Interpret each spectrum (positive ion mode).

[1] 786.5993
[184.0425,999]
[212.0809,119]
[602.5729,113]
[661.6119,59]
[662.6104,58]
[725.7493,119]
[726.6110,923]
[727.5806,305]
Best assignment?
Ion formula probably C44H85NO8P+. This scan alone may not settle the call. Observed at 1314 s.

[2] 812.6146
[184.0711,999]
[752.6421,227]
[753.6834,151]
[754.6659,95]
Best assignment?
Ion formula probably C46H87NO8P+. This scan alone may not settle the call. Observed at 1315 s.

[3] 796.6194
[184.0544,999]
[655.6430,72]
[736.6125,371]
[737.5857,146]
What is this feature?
Ion formula probably C46H87NO7P+. Observed at 1316 s.

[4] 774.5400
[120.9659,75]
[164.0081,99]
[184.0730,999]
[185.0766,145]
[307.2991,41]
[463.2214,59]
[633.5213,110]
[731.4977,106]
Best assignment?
Ion formula probably C45H77NO7P+. This scan alone may not settle the call. Observed at 1318 s.
Peak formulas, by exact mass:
  731.4977 C43H72O7P+
  307.2991 C21H39O+
  184.0730 C5H15NO4P+

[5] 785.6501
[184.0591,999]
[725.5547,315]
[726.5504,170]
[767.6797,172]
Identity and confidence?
Composition C45H90N2O6P+; not identified further. Observed at 1319 s.

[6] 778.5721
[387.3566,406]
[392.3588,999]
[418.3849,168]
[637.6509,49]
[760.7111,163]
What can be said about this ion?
Composition C45H81NO7P+; not identified further. This scan alone may not settle the call. Observed at 1320 s.

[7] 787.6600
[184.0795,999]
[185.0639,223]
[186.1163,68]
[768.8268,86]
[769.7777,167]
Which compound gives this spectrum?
Ion formula probably C45H90N2O6P+. What was isolated is the M+2 isotope of that ion. Observed at 1322 s.

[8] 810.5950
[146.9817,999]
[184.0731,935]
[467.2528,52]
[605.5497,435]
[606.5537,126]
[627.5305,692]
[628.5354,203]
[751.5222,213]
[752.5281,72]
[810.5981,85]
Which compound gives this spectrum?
Composition C44H86NNaO8P+; not identified further. This scan alone may not settle the call. Observed at 1322 s.
Peak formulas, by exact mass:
  810.5981 C44H86NNaO8P+ (precursor)
  751.5222 C41H77NaO8P+
  627.5305 C39H72NaO4+
  605.5497 C39H73O4+
  467.2528 C23H41NaO6P+
  146.9817 C2H5NaO4P+

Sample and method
Organism: Homo sapiens
Instrument: LTQ Velos ETD
Preparation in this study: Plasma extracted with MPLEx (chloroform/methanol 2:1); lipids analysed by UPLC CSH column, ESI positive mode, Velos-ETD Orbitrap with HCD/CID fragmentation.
Material: blood plasma
Method: LC-MS/MS lipidomics, positive mode
Data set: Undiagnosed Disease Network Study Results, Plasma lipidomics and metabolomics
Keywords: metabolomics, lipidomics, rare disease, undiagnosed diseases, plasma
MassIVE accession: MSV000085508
